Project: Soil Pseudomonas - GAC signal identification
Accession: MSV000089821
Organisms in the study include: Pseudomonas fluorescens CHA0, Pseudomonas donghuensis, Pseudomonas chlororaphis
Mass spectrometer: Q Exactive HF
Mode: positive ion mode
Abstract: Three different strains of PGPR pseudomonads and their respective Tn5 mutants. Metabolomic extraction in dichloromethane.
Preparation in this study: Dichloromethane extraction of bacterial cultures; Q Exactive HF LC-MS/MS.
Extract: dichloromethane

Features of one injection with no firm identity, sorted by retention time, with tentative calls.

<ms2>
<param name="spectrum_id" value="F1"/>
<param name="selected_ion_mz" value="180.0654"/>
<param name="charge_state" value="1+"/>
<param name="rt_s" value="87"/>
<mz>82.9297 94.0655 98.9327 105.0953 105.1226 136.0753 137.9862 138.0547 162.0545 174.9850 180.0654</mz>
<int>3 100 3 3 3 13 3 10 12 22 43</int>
<ann>"" "C6H8N+ (loss of C3H2O3)" "" "" "" "C8H10NO+ (loss of CO2)" "" "C7H8NO2+ (loss of C2H2O)" "C9H8NO2+ (loss of H2O)" "" "C9H10NO3+ (precursor)"</ann>
</ms2>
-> [M+H]+ of C9H9NO3, probably 4-Acetamidobenzoic acid, CC(=O)Nc1ccc(C(=O)O)cc1. Likely class: Benzene and substituted derivatives.
Structure candidates for C9H9NO3 [M+H]+, most likely first: 4-Acetamidobenzoic acid, CC(=O)Nc1ccc(C(=O)O)cc1: 0.74 | not listed: 0.26

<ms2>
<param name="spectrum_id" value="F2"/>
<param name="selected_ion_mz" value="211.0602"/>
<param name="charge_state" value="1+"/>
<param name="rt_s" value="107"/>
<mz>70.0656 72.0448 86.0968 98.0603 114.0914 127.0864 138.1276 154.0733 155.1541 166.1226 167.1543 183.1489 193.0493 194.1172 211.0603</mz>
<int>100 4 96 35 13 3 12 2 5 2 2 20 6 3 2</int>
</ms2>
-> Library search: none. No formula scored well.

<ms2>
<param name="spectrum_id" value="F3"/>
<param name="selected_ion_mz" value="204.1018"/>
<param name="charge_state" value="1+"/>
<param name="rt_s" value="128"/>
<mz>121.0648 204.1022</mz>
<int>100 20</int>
<ann>"C8H9O+ (loss of C4H5NO)" "C12H14NO2+ (precursor)"</ann>
</ms2>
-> Ion formula C12H14NO2+; adduct and structure open. This scan alone may not settle the call.

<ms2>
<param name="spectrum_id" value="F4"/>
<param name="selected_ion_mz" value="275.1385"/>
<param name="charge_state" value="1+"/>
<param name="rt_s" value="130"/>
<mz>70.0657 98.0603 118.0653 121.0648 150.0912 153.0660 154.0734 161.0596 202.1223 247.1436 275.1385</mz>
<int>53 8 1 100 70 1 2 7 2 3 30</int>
<ann>"C4H8N+" "C5H8NO+ (loss of C10H11NO2)" "" "C8H9O+ (loss of C7H10N2O2)" "C9H12NO+ (loss of C6H7NO2)" "" "" "C10H9O2+ (loss of C5H10N2O)" "" "" "C15H19N2O3+ (precursor)"</ann>
</ms2>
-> [M+H]+ of C15H18N2O3; probably COc1ccc(CC2NC(=O)C3CCCN3C2=O)cc1 or a near isomer. Likely class: Carboxylic acids and derivatives.
Structure candidates for C15H18N2O3 [M+H]+, most likely first: COc1ccc(CC2NC(=O)C3CCCN3C2=O)cc1: 0.79 | not listed: 0.21

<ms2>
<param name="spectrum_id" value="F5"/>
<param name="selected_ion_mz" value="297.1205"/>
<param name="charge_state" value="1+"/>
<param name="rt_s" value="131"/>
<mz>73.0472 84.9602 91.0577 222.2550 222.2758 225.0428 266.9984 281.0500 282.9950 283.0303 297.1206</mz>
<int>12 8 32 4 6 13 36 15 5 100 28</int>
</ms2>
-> Ion formula C15H18N2NaO3+; adduct and structure open. Another ion of the same compound would help confirm this. Some main peaks are unassigned, so the spectrum may be mixed.

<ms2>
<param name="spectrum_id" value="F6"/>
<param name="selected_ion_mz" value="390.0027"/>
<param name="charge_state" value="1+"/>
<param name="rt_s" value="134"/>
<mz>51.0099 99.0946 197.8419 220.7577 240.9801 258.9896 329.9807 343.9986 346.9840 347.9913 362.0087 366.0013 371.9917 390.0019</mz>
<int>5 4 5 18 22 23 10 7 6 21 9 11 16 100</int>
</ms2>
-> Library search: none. No formula scored well. Precursor loses H2O to 371.9917, CO to 362.0087, CH2O2 to 343.9986.

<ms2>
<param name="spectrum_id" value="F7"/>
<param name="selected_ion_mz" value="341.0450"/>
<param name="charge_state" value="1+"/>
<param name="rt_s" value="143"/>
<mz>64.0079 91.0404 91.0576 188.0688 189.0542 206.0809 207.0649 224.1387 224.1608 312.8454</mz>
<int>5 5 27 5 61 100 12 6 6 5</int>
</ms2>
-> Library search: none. Formula candidates: C15H15Cl2N2O3+ 0.16.

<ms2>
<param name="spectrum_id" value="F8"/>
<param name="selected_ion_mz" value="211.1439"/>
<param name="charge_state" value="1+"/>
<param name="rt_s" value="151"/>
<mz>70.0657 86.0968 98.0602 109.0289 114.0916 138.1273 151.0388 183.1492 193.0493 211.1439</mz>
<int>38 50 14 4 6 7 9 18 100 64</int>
<ann>"C4H8N+ (loss of C7H11NO2)" "C5H12N+ (loss of C6H7NO2)" "C5H8NO+ (loss of C6H11NO)" "" "C6H12NO+ (loss of C5H7NO)" "C9H16N+ (loss of C2H3NO2)" "" "C10H19N2O+ (loss of CO)" "" "C11H19N2O2+ (precursor)"</ann>
</ms2>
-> Ion formula C11H19N2O2+; adduct and structure open. Likely class: Carboxylic acids and derivatives.
